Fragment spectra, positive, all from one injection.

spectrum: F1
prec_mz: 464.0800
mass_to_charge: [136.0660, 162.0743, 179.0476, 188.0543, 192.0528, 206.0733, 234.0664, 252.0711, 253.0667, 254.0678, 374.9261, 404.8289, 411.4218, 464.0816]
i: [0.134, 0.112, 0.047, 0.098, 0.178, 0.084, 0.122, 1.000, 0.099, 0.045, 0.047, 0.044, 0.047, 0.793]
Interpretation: Likely N(6)-(1,2-dicarboxyethyl)-AMP, O=C(O)CC(Nc1ncnc2c1ncn2C1OC(COP(=O)(O)O)C(O)C1O)C(=O)O (C14H18N5O11P, [M+H]+). tR 85 s.
Peaks:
- m/z 192.0528 C5H11N3O3P+
- m/z 253.0667 C7H13N2O8+
- m/z 464.0816 C14H19N5O11P+ precursor
Possible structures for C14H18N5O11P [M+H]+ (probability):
- N(6)-(1,2-dicarboxyethyl)-AMP, O=C(O)CC(Nc1ncnc2c1ncn2C1OC(COP(=O)(O)O)C(O)C1O)C(=O)O (0.79)
- not listed (0.21)

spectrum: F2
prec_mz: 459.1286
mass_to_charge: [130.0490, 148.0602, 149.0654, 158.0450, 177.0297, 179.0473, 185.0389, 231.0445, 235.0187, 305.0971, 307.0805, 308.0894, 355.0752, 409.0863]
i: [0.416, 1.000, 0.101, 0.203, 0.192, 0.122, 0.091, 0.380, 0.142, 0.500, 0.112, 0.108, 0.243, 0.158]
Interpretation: Reads as metal adduct ion. tR 42 s.

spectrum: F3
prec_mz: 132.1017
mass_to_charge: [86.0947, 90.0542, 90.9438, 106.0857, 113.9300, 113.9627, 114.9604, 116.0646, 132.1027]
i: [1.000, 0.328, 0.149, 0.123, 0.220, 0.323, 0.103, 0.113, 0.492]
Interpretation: Composition C6H14NO2+; not identified further. Possibly formed in the source. tR 97 s.

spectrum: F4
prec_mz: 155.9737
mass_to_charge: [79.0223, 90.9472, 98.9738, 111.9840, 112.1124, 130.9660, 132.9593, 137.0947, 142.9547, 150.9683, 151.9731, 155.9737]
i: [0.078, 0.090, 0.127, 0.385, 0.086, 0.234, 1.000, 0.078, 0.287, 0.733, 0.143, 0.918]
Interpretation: Reads as inorganic or metal-containing ion. tR 49 s.

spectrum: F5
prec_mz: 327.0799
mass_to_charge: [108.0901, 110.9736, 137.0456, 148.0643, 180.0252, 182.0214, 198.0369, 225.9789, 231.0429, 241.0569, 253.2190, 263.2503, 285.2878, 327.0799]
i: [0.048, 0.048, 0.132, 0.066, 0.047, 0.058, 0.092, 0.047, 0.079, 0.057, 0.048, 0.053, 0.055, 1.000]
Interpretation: Composition C11H16N2NaO8+; not identified further. This ion alone may not settle the call. tR 41 s.

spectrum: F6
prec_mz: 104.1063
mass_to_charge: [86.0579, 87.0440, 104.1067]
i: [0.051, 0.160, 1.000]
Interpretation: Best ion formula, uncertain: C5H14NO+. A better scan would help confirm this. tR 19 s.

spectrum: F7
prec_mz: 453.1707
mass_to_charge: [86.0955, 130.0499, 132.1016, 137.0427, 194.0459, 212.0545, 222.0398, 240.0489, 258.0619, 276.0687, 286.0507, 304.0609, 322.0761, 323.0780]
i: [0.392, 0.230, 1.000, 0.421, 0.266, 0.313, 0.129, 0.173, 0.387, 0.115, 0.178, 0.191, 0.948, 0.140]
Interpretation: Low-mass fragments fit 132.1016 C6H14NO2+, 130.0499 C5H8NO3+, 86.0955 C5H12N+. No confident formula. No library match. tR 33 s.

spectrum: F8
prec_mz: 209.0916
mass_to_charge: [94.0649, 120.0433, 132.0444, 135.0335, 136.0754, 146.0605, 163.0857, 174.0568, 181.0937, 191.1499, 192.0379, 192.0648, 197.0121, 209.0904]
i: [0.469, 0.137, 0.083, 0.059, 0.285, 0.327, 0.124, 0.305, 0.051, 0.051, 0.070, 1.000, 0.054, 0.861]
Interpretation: C10H12N2O3, seen as [M+H]+; assigned to Kynurenine, Nc1ccccc1C(=O)CC(N)C(=O)O. A better scan would help confirm this. tR 67 s.
Peaks:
- m/z 94.0649 C6H8N+
- m/z 120.0433 C7H6NO+ loss of C3H7NO2
- m/z 132.0444 C8H6NO+ loss of C2H7NO2
- m/z 136.0754 C8H10NO+ loss of C2H3NO2
- m/z 146.0605 C9H8NO+ loss of CH5NO2
- m/z 163.0857 C9H11N2O+ loss of CH2O2
- m/z 192.0648 C10H10NO3+ loss of NH3
- m/z 209.0904 C10H13N2O3+ precursor
Possible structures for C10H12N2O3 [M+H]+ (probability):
- Kynurenine, Nc1ccccc1C(=O)CC(N)C(=O)O (0.90)
- not listed (0.10)

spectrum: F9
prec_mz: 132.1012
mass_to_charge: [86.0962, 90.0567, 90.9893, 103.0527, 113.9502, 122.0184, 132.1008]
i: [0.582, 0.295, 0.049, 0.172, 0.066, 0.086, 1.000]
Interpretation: Likely formula C6H13NO2 ([M+H]+, ion C6H14NO2+). tR 50 s.

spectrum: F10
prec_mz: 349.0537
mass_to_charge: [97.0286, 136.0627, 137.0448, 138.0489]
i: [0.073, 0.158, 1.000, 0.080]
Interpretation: Tentatively Inosine-5'-monophosphate, O=c1nc[nH]c2c1ncn2C1OC(COP(=O)(O)O)C(O)C1O (C10H13N4O8P, [M+H]+). Class: Purine nucleotides. tR 31 s.
Peaks:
- m/z 97.0286 C5H5O2+
Possible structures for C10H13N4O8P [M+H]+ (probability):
- Inosine-5'-monophosphate, O=c1nc[nH]c2c1ncn2C1OC(COP(=O)(O)O)C(O)C1O (0.68)
- not listed (0.32)

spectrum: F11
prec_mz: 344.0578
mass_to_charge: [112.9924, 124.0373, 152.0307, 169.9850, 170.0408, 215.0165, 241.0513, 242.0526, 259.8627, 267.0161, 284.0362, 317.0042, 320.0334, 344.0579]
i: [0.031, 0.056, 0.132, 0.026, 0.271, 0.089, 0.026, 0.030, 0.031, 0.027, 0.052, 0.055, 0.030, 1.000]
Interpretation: Best ion formula, uncertain: C11H15NNaO10+. tR 37 s.
Peaks:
- m/z 124.0373 C4H7NNaO2+
- m/z 152.0307 C5H7NNaO3+
- m/z 170.0408 C5H9NNaO4+
- m/z 284.0362 C9H11NNaO8+ loss of C2H4O2
- m/z 344.0579 C11H15NNaO10+ precursor

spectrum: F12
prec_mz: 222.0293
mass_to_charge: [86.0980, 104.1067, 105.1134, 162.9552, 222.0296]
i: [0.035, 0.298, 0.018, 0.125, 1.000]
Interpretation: Likely Phosphocholine, C[N+](C)(C)CCOP(=O)([O-])O (C5H14NO4P, [M+K]+). Class: Organic phosphoric acids and derivatives. tR 17 s.
Peaks:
- m/z 104.1067 C5H14NO+ choline
- m/z 162.9552 C2H5KO4P+ loss of C3H9N
- m/z 222.0296 C5H14KNO4P+ precursor
Possible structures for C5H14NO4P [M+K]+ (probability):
- Phosphocholine, C[N+](C)(C)CCOP(=O)([O-])O (0.78)
- not listed (0.22)

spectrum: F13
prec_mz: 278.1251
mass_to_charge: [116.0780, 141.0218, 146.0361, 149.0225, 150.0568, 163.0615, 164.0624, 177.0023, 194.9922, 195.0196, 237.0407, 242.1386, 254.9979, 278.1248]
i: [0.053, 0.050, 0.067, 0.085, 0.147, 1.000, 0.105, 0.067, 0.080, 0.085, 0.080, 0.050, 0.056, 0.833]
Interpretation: Tentatively Queuine, Nc1nc2[nH]cc(CNC3C=CC(O)C3O)c2c(=O)[nH]1 (C12H15N5O3, [M+H]+). tR 59 s.
Peaks:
- m/z 149.0225 C8H5O3+
- m/z 163.0615 C7H7N4O+
- m/z 278.1248 C12H16N5O3+ precursor
Possible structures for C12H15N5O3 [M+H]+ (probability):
- Queuine, Nc1nc2[nH]cc(CNC3C=CC(O)C3O)c2c(=O)[nH]1 (0.56)
- not listed (0.44)

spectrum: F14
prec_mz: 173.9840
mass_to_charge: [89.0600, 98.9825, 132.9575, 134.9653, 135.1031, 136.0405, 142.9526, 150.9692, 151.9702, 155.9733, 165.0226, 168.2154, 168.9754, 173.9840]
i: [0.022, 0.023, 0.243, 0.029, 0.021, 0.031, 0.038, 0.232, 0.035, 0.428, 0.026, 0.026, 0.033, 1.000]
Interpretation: Reads as inorganic or metal-containing ion. tR 77 s.

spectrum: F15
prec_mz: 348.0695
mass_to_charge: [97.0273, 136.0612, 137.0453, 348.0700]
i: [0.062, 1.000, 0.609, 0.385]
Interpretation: Likely adenosine 5'-monophosphate, Nc1ncnc2c1ncn2C1OC(COP(=O)(O)O)C(O)C1O (C10H14N5O7P, [M+H]+). Class: Purine nucleotides. tR 24 s.
Peaks:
- m/z 97.0273 C5H5O2+
- m/z 136.0612 C5H6N5+ protonated adenine
- m/z 137.0453 C5H5N4O+
- m/z 348.0700 C10H15N5O7P+ precursor
Possible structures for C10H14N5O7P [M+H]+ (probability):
- adenosine 5'-monophosphate, Nc1ncnc2c1ncn2C1OC(COP(=O)(O)O)C(O)C1O (0.80)
- 3'-AMP, Nc1ncnc2c1ncn2C1OC(CO)C(OP(=O)(O)O)C1O (0.03)
- not listed (0.17)

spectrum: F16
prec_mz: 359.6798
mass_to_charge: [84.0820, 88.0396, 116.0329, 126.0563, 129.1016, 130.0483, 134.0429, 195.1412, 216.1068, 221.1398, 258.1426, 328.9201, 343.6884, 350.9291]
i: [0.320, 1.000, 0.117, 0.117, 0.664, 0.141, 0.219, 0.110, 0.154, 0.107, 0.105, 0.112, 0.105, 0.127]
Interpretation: Low-mass fragments fit 129.1016 C6H13N2O+, 88.0396 C3H6NO2+. No confident formula. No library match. tR 94 s.

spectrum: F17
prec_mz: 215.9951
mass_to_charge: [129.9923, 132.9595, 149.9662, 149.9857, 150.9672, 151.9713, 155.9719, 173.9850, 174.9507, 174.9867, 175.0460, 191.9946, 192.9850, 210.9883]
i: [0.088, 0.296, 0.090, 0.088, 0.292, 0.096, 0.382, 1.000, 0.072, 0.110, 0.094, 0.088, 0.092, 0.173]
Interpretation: Reads as inorganic or metal-containing ion. tR 54 s.

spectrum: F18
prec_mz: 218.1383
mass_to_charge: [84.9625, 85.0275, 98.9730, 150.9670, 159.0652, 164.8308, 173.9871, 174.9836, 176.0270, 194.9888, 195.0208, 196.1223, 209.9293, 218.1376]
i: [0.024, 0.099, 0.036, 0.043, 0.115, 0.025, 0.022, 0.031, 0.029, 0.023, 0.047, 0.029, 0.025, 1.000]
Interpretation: Composition C10H20NO4+; not identified further. tR 51 s.

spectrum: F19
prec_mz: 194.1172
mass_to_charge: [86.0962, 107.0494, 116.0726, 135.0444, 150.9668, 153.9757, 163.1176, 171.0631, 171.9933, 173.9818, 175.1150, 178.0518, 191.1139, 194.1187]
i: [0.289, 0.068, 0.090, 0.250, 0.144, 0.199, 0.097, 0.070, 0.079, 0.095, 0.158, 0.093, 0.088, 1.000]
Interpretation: Mass differences fit C3H9N to 135.0444. Low-mass fragments fit 107.0494 C7H7O+, 86.0962 C5H12N+. No confident formula. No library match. tR 96 s.

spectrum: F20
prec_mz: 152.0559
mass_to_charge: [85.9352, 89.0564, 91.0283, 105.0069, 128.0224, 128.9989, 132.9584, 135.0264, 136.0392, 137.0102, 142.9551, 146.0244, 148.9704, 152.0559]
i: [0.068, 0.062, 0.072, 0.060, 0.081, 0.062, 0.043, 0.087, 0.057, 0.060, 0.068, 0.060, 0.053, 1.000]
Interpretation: Best ion formula, uncertain: C5H6N5O+. A better scan would help confirm this. tR 58 s.

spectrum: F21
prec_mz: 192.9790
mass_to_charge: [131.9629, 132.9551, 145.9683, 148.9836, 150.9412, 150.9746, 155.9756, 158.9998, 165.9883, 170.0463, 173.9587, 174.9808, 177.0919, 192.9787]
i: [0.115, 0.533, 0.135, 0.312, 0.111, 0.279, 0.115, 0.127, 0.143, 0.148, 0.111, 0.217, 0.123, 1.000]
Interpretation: Reads as inorganic or metal-containing ion. tR 86 s.

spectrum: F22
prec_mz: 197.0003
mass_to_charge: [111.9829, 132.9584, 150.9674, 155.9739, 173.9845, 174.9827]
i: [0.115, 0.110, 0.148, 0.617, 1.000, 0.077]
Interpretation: Reads as inorganic or metal-containing ion. tR 49 s.

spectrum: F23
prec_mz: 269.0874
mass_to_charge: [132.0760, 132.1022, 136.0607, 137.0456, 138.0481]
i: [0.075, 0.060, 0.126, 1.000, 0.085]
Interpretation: Likely Inosine, O=c1nc[nH]c2c1ncn2C1OC(CO)C(O)C1O (C10H12N4O5, [M+H]+). Class: Purine nucleosides. tR 27 s.
Peaks:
- m/z 132.0760 C4H10N3O2+
- m/z 136.0607 C4H10NO4+
- m/z 137.0456 C5H5N4O+
Possible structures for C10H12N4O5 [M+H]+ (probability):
- Inosine, O=c1nc[nH]c2c1ncn2C1OC(CO)C(O)C1O (0.88)
- not listed (0.12)

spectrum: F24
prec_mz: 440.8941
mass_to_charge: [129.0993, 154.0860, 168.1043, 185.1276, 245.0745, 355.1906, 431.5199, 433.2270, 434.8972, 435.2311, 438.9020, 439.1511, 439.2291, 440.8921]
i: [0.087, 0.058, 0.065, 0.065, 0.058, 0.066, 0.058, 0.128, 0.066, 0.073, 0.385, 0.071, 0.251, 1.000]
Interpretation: Low-mass fragments fit 154.0860 C8H12NO2+. No confident formula. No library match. tR 93 s.

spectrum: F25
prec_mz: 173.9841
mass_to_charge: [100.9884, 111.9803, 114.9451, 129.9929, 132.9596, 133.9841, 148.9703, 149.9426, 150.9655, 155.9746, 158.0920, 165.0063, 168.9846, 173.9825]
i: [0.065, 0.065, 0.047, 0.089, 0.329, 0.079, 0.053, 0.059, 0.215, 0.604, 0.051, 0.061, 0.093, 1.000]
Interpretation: Reads as inorganic or metal-containing ion. tR 43 s.

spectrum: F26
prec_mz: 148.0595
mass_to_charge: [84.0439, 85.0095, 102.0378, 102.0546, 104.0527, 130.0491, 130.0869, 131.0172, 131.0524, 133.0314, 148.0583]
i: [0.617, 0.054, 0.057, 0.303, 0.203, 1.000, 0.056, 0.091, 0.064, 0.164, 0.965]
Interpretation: Mass differences fit H2O to 130.0491, CH2O2 to 102.0546, CH2O2 + H2O to 84.0439. Low-mass fragments fit 130.0491 C5H8NO3+, 102.0546 C4H8NO2+, 84.0439 C4H6NO+. No confident formula. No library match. tR 19 s.

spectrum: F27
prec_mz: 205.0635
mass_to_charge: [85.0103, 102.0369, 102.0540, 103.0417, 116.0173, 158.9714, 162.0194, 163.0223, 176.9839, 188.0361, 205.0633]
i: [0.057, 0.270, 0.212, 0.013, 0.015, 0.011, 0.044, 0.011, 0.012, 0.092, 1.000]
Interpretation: Likely formula C7H12N2O3S ([M+H]+, ion C7H13N2O3S+). tR 40 s.
Peaks:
- m/z 85.0103 C4H5S+
- m/z 102.0369 C4H8NS+
- m/z 102.0540 C4H8NO2+
- m/z 188.0361 C7H10NO3S+ loss of NH3
- m/z 205.0633 C7H13N2O3S+ precursor
Possible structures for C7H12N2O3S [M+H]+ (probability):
- 2-[(2-methyl-1,3-thiazolidine-4-carbonyl)amino]acetic acid, CC1NC(C(=O)NCC(=O)O)CS1 (0.32)
- not listed (0.68)

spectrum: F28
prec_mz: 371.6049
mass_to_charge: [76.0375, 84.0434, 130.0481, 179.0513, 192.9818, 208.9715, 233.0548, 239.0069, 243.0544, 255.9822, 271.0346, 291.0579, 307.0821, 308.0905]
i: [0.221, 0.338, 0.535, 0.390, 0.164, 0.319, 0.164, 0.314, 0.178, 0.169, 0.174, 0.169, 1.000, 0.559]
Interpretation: Low-mass fragments fit 84.0434 C4H6NO+. No confident formula. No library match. tR 68 s.

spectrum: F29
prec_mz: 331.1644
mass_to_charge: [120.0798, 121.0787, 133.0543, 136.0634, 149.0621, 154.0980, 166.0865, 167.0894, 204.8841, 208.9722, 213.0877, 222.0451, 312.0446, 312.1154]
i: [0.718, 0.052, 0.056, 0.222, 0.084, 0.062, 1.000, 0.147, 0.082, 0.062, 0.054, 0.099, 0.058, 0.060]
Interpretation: Likely Phenylalanine, NC(Cc1ccccc1)C(=O)O (C9H11NO2, [2M+H]+). This ion alone may not settle the call. tR 74 s.
Peaks:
- m/z 120.0798 C8H10N+ phenylalanine immonium
- m/z 136.0634 C7H8N2O+•
- m/z 166.0865 C9H12NO2+

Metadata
Organism: Mus musculus
Mass spectrometer: Bruker impact HD (Q-TOF)
Preparation in this study: Tissue and biofluid extracts analysed by LC-MS/MS on a Bruker impact HD Q-TOF.
Time: embryonic day 17.5
Title: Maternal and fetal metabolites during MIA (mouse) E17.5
